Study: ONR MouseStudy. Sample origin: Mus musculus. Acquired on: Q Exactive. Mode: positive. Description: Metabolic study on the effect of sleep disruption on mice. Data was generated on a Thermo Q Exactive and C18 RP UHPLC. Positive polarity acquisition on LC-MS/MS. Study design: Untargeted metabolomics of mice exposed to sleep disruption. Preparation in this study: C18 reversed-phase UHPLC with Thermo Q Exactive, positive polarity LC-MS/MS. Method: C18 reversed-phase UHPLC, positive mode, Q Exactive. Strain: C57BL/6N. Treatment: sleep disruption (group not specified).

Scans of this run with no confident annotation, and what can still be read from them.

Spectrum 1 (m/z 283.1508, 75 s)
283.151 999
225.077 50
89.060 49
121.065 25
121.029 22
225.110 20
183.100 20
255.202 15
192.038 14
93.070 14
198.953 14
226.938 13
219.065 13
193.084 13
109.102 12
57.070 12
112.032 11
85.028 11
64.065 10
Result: Low-mass fragments fit 109.102 C8H13+, 93.070 C7H9+, 89.060 C4H9O2+, 85.028 C4H5O2+, 57.070 C4H9+. Possible markers: 89.060 (polyethylene glycol unit).

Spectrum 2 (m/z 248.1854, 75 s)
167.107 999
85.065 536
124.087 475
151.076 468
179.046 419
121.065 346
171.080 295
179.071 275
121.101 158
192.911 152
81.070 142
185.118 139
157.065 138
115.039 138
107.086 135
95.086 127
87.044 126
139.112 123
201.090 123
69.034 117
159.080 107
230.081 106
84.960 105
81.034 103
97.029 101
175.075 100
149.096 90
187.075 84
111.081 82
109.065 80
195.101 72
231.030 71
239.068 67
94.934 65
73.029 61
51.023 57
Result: Best ion formula, uncertain: C12H26NO4+.
Annotated peaks: 51.023 C4H3+ loss of C8H23NO4 | 69.034 C4H5O+ loss of C8H21NO3 | 73.029 C3H5O2+ loss of C9H21NO2 | 81.034 C5H5O+ loss of C7H21NO3 | 81.070 C6H9+ loss of C6H17NO4 | 85.065 C5H9O+ loss of C7H17NO3 | 87.044 C4H7O2+ loss of C8H19NO2 | 95.086 C7H11+ loss of C5H15NO4 | 97.029 C5H5O2+ loss of C7H21NO2 | 107.086 C8H11+ loss of C4H15NO4 | 109.065 C7H9O+ loss of C5H17NO3 | 111.081 C7H11O+ loss of C5H15NO3 | 115.039 C5H7O3+ loss of C7H19NO | 121.065 C8H9O+ loss of C4H17NO3 | 121.101 C9H13+ loss of C3H13NO4 | 139.112 C9H15O+ loss of C3H11NO3 | 149.096 C10H13O+ loss of C2H13NO3 | 167.107 C10H15O2+ loss of C2H11NO2 | 185.118 C10H17O3+ loss of C2H9NO

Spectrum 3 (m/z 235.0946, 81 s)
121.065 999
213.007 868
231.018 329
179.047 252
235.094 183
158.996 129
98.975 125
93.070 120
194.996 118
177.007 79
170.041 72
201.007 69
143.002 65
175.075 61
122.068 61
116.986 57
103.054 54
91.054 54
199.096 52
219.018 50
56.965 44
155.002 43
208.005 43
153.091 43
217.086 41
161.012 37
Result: Best ion formula, uncertain: C11H16NaO4+. Another ion of the same compound would help confirm this.

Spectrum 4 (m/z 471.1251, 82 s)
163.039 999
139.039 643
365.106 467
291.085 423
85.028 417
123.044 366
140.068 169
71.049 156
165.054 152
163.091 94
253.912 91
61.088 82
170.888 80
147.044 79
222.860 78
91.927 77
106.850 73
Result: [M+K]+ of C19H28O11; a weak lead is OCC1OC(OCCc2ccc(O)cc2)C(OC2OCC(O)C(O)C2O)C(O)C1O or something close to it. Another ion of the same compound would help confirm this.
Annotated peaks: 71.049 C4H7O+ | 85.028 C4H5O2+ | 123.044 C7H7O2+ | 139.039 C7H7O3+ | 147.044 C9H7O2+ | 163.039 C9H7O3+ | 165.054 C9H9O3+ | 291.085 C10H20KO7+ loss of C9H8O4 | 365.106 C14H21O11+ loss of C5H7K

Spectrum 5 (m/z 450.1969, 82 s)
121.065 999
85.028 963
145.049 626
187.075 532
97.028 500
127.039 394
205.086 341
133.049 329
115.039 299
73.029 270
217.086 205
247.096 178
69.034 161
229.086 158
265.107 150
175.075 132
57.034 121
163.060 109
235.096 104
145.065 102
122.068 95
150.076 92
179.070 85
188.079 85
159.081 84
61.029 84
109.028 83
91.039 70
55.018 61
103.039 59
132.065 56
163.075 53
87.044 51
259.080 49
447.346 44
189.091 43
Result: [M+NH4]+ of C19H28O11; a weak lead is OCC1OC(OCCc2ccc(O)cc2)C(OC2OCC(O)C(O)C2O)C(O)C1O or something close to it. Likely class: Organooxygen compounds.
Annotated peaks: 55.018 C3H3O+ | 57.034 C3H5O+ | 61.029 C2H5O2+ | 69.034 C4H5O+ | 73.029 C3H5O2+ | 85.028 C4H5O2+ | 87.044 C4H7O2+ | 91.039 C3H7O3+ | 97.028 C5H5O2+ | 103.039 C4H7O3+ | 109.028 C6H5O2+ | 115.039 C5H7O3+ | 121.065 C8H9O+ | 127.039 C6H7O3+ | 133.049 C5H9O4+ | 145.049 C6H9O4+ | 145.065 C10H9O+ | 150.076 C5H12NO4+ | 159.081 C11H11O+ | 163.060 C6H11O5+ | 163.075 C10H11O2+ | 175.075 C11H11O2+ | 179.070 C10H11O3+ | 187.075 C12H11O2+ | 189.091 C12H13O2+ | 205.086 C12H13O3+ | 217.086 C13H13O3+ | 229.086 C14H13O3+ | 235.096 C13H15O4+ | 247.096 C14H15O4+ | 259.080 C11H15O7+ loss of C8H17NO4
Possible structures for C19H28O11 [M+NH4]+ (probability): OCC1OC(OCCc2ccc(O)cc2)C(OC2OCC(O)C(O)C2O)C(O)C1O, p=29% | OCCc1ccc(OC2OC(COC3OCC(O)C(O)C3O)C(O)C(O)C2O)cc1, p=9% | Oc1ccc(CCOC2OC(COC3OCC(O)C(O)C3O)C(O)C(O)C2O)cc1, p=8% | Darendoside A, OCC1OC(OCCc2ccc(O)cc2)C(OC2OCC(O)(CO)C2O)C(O)C1O, p=3% | other, p=51%

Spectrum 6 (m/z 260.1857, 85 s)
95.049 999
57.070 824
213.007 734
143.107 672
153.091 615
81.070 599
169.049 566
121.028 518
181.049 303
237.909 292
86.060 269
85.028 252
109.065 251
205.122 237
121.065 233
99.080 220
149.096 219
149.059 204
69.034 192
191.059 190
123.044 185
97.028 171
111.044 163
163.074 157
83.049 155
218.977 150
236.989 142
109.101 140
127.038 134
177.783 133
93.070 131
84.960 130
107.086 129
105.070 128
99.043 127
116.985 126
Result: Best ion formula, uncertain: C13H26NO4+.
Annotated peaks: 57.070 C4H9+ | 69.034 C4H5O+ loss of C9H21NO3 | 81.070 C6H9+ loss of C7H17NO4 | 83.049 C5H7O+ loss of C8H19NO3 | 85.028 C4H5O2+ loss of C9H21NO2 | 86.060 C4H8NO+ loss of C9H18O3 | 93.070 C7H9+ loss of C6H17NO4 | 95.049 C6H7O+ loss of C7H19NO3 | 97.028 C5H5O2+ loss of C8H21NO2 | 99.043 C5H7O2+ loss of C8H19NO2 | 99.080 C6H11O+ loss of C7H15NO3 | 105.070 C8H9+ loss of C5H17NO4 | 107.086 C8H11+ loss of C5H15NO4 | 109.065 C7H9O+ loss of C6H17NO3 | 109.101 C8H13+ loss of C5H13NO4 | 111.044 C6H7O2+ loss of C7H19NO2 | 121.028 C7H5O2+ loss of C6H21NO2 | 121.065 C8H9O+ loss of C5H17NO3 | 123.044 C7H7O2+ loss of C6H19NO2 | 127.038 C6H7O3+ loss of C7H19NO | 143.107 C8H15O2+ loss of C5H11NO2 | 149.096 C10H13O+ loss of C3H13NO3

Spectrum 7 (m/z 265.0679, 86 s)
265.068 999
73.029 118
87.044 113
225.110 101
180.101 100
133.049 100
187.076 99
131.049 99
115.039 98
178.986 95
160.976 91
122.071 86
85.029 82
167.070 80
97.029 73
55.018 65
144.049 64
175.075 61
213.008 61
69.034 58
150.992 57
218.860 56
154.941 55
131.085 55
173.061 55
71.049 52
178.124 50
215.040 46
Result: Best ion formula, uncertain: C11H14NaO6+.
Annotated peaks: 55.018 C3H3O+ | 69.034 C4H5O+ loss of C7H9NaO5 | 71.049 C4H7O+ loss of C7H7NaO5 | 73.029 C3H5O2+ loss of C8H9NaO4 | 85.029 C4H5O2+ loss of C7H9NaO4 | 87.044 C4H7O2+ loss of C7H7NaO4 | 97.029 C5H5O2+ loss of C6H9NaO4 | 115.039 C5H7O3+ loss of C6H7NaO3 | 131.049 C9H7O+ loss of C2H7NaO5 | 133.049 C5H9O4+ loss of C6H5NaO2 | 167.070 C9H11O3+ loss of C2H3NaO3 | 265.068 C11H14NaO6+ precursor

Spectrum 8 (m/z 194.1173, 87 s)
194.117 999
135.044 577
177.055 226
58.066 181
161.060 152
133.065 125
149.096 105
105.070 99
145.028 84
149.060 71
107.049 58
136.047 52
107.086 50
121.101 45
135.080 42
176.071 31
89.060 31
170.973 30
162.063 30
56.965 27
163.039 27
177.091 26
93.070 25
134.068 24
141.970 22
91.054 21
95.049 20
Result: Ion C11H16NO2+, likely [M+H]+ of C11H15NO2; structure open.
Annotated peaks: 58.066 C3H8N+ loss of C8H8O2 | 93.070 C7H9+ loss of C4H7NO2 | 105.070 C8H9+ loss of C3H7NO2 | 107.049 C7H7O+ loss of C4H9NO | 107.086 C8H11+ loss of C3H5NO2 | 121.101 C9H13+ loss of C2H3NO2 | 133.065 C9H9O+ loss of C2H7NO | 135.044 C8H7O2+ loss of C3H9N | 135.080 C9H11O+ loss of C2H5NO | 149.060 C9H9O2+ loss of C2H7N | 149.096 C10H13O+ loss of CH3NO | 177.091 C11H13O2+ loss of NH3 | 194.117 C11H16NO2+ precursor

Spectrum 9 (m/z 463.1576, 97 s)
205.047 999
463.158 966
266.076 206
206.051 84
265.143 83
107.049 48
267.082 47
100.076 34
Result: [M+Na]+ of C21H28O10; best candidate, uncertain: COc1cc(C(O)C(CO)Oc2c(OC)cc(C(O)C(O)CO)cc2OC)ccc1O.
Annotated peaks: 107.049 C7H7O+ | 205.047 C9H10NaO4+ | 266.076 C11H15NaO6+• | 463.158 C21H28NaO10+ precursor
Possible structures for C21H28O10 [M+Na]+ (probability): COc1cc(C(O)C(CO)Oc2c(OC)cc(C(O)C(O)CO)cc2OC)ccc1O, p=58% | other, p=42%

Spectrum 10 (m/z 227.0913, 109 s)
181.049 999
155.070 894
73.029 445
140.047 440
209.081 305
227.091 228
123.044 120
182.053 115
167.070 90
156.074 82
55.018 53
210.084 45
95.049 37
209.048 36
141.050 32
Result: [M+H]+ of C11H14O5, probably COc1cc(C(=O)CCO)cc(OC)c1O. Likely class: Organooxygen compounds.
Annotated peaks: 55.018 C3H3O+ loss of C8H12O4 | 73.029 C3H5O2+ loss of C8H10O3 | 123.044 C7H7O2+ loss of C4H8O3 | 140.047 C7H8O3+• | 155.070 C8H11O3+ (*c1cc(OC)c(O)c(OC)c1) | 167.070 C9H11O3+ loss of C2H4O2 | 181.049 C9H9O4+ loss of C2H6O | 209.081 C11H13O4+ loss of H2O | 227.091 C11H15O5+ precursor
Possible structures for C11H14O5 [M+H]+ (probability): COc1cc(C(=O)CCO)cc(OC)c1O, p=73% | other, p=27%

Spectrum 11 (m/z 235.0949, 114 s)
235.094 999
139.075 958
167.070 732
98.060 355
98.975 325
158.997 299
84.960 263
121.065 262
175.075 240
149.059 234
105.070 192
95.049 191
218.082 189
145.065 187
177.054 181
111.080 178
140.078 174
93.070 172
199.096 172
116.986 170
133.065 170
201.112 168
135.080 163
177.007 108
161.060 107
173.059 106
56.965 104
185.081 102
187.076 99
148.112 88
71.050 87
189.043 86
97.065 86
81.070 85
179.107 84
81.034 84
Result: Best ion formula, uncertain: C11H16NaO4+. The call may need more than this one scan.
Annotated peaks: 71.050 C4H7O+ loss of C7H9NaO3 | 81.034 C5H5O+ loss of C6H11NaO3 | 81.070 C6H9+ loss of C5H7NaO4 | 93.070 C7H9+ loss of C4H7NaO4 | 95.049 C6H7O+ loss of C5H9NaO3 | 97.065 C6H9O+ loss of C5H7NaO3 | 105.070 C8H9+ loss of C3H7NaO4 | 111.080 C7H11O+ loss of C4H5NaO3 | 121.065 C8H9O+ loss of C3H7NaO3 | 133.065 C9H9O+ loss of C2H7NaO3 | 135.080 C9H11O+ loss of C2H5NaO3 | 139.075 C8H11O2+ loss of C3H5NaO2 | 145.065 C10H9O+ loss of CH7NaO3 | 149.059 C9H9O2+ loss of C2H7NaO2 | 161.060 C10H9O2+ loss of CH7NaO2 | 167.070 C9H11O3+ loss of C2H5NaO | 175.075 C11H11O2+ loss of H5NaO2 | 185.081 C9H13O4+ loss of C2H3Na | 199.096 C10H15O4+ loss of CHNa | 235.094 C11H16NaO4+ precursor

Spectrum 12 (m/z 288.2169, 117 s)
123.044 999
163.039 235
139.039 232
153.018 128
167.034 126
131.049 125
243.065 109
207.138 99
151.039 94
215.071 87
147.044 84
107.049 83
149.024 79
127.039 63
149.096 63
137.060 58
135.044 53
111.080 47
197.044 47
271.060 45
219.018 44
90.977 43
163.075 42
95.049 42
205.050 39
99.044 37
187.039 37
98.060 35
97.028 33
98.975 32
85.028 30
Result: Ion C15H30NO4+, likely [M+NH4]+ of C15H26O4; structure open.
Annotated peaks: 95.049 C6H7O+ loss of C9H23NO3 | 107.049 C7H7O+ loss of C8H23NO3 | 111.080 C7H11O+ loss of C8H19NO3 | 123.044 C7H7O2+ loss of C8H23NO2 | 127.039 C6H7O3+ loss of C9H23NO | 131.049 C9H7O+ loss of C6H23NO3 | 135.044 C8H7O2+ loss of C7H23NO2 | 139.039 C7H7O3+ loss of C8H23NO | 149.096 C10H13O+ loss of C5H17NO3 | 207.138 C13H19O2+ loss of C2H11NO2

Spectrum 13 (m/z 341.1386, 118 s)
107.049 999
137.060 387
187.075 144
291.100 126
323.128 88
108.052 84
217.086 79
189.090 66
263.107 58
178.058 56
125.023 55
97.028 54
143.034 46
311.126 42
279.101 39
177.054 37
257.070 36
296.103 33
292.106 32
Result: Composition C20H21O5+; not identified further.
Annotated peaks: 97.028 C5H5O2+ | 107.049 C7H7O+ | 125.023 C6H5O3+ | 143.034 C6H7O4+ loss of C14H14O | 187.075 C12H11O2+ loss of C8H10O3 | 189.090 C12H13O2+ loss of C8H8O3 | 217.086 C13H13O3+ loss of C7H8O2 | 263.107 C18H15O2+ loss of C2H6O3 | 291.100 C19H15O3+ loss of CH6O2 | 323.128 C20H19O4+ loss of H2O
Possible structures (probability): pinoresinol, COc1cc(C2OCC3C(c4ccc(O)c(OC)c4)OCC23)ccc1O as [M+H-H2O]+, p=30% | COc1cc(C=CC(=O)CC(=O)CCc2ccc(O)cc2)ccc1O as [M+H]+, p=9% | COc1cc(C2OC2C=CC(=O)CCc2ccc(O)cc2)ccc1O as [M+H]+ (in silico), p=3% | other, p=58%

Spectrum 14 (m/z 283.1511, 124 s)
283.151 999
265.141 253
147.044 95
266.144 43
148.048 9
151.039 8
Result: Ion C13H24NaO5+, likely [M+Na]+ of C13H24O5; structure open.
Annotated peaks: 265.141 C13H22NaO4+ loss of H2O | 283.151 C13H24NaO5+ precursor

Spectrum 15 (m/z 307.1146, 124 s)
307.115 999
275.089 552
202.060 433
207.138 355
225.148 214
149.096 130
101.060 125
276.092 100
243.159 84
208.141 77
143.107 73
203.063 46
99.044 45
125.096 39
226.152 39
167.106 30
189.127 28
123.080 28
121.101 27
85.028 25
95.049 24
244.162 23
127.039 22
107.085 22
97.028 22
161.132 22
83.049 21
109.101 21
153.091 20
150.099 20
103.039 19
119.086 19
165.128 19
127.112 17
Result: Best ion formula, uncertain: C14H20NaO6+.
Annotated peaks: 85.028 C4H5O2+ | 95.049 C6H7O+ | 99.044 C5H7O2+ | 101.060 C5H9O2+ | 107.085 C8H11+ | 121.101 C9H13+ loss of C5H7NaO6 | 123.080 C8H11O+ loss of C6H9NaO5 | 125.096 C8H13O+ loss of C6H7NaO5 | 127.039 C6H7O3+ loss of C8H13NaO3 | 143.107 C8H15O2+ loss of C6H5NaO4 | 149.096 C10H13O+ loss of C4H7NaO5 | 167.106 C10H15O2+ loss of C4H5NaO4 | 189.127 C13H17O+ loss of CH3NaO5 | 202.060 C10H11NaO3+• | 275.089 C13H16NaO5+ loss of CH4O | 307.115 C14H20NaO6+ precursor
